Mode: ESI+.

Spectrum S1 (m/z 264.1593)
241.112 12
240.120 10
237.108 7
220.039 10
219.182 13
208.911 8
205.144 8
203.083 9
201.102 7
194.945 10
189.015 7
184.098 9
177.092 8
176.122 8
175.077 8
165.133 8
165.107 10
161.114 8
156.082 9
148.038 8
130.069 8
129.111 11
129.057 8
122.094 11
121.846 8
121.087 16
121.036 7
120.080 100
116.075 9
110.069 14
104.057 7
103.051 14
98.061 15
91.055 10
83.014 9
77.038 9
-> Likely formula C15H21NO3 ([M+H]+, ion C15H22NO3+). Confidence 0.80. Retention 300 s.
Chance of each structure for C15H21NO3 [M+H]+: 0.14 2-(4-methylpentanoylamino)-3-phenylpropanoic acid, CC(C)CCC(=O)NC(Cc1ccccc1)C(=O)O | 0.10 CC(C)(C)OC(=O)NC(Cc1ccccc1)C1CO1 | 0.09 Phe-C6:0, CCCCCC(=O)NC(Cc1ccccc1)C(=O)O | 0.67 other
Fragment ions: 77.038 C6H5+ | 83.014 C4H3O2+ | 91.055 C7H7+ | 98.061 C5H8NO+ | 120.080 C8H10N+ | 121.087 C5H13O3+ | 148.038 C8H6NO2+ | 175.077 C11H11O2+ | 177.092 C11H13O2+ | 184.098 C9H14NO3+

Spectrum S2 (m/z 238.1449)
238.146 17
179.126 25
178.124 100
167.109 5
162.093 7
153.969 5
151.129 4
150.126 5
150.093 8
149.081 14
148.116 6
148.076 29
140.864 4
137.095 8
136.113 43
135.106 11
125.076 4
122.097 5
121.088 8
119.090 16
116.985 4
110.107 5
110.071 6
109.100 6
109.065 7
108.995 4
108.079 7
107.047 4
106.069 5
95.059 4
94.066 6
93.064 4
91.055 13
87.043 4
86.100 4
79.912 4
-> Likely formula C13H19NO3 ([M+H]+, ion C13H20NO3+). This scan alone may not settle the call. Confidence 0.88. Retention 304 s.
Fragment ions: 91.055 C7H7+ | 94.066 C6H8N+ | 108.079 C7H10N+ | 109.065 C7H9O+ | 109.100 C8H13+ | 122.097 C8H12N+ | 136.113 C9H14N+ | 137.095 C9H13O+ | 148.076 C9H10NO+ | 150.126 C10H16N+ | 162.093 C10H12NO+ | 178.124 C11H16NO+ | 238.146 precursor

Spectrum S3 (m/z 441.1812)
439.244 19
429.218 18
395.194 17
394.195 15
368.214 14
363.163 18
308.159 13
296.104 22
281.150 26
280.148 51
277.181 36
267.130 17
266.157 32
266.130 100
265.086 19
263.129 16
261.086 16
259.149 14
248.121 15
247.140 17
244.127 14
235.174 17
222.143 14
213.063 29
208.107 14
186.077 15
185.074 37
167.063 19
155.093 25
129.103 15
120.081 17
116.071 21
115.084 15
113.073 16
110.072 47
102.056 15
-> Likely formula C22H24N4O6 ([M+H]+, ion C22H25N4O6+). This scan alone may not settle the call. Confidence 0.70. Retention 306 s.
Fragment ions: 102.056 C4H8NO2+ | 110.072 C5H8N3+ | 116.071 C5H10NO2+ | 120.081 C8H10N+ | 129.103 C6H13N2O+ | 155.093 C6H11N4O+ | 208.107 C10H14N3O2+ | 213.063 C7H9N4O4+ | 244.127 C10H18N3O4+ | 259.149 C20H19+ | 265.086 C17H13O3+ | 266.130 C16H16N3O+ | 266.157 C18H20NO+ | 281.150 C14H21N2O4+

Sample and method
Source given for the study: environmental samples
Acquired on: maXis
Preparation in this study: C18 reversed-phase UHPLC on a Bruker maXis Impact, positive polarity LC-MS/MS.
Setting: cave
Material: bacterial isolate
Data set: Cave Bacteria Metabolic Profiling
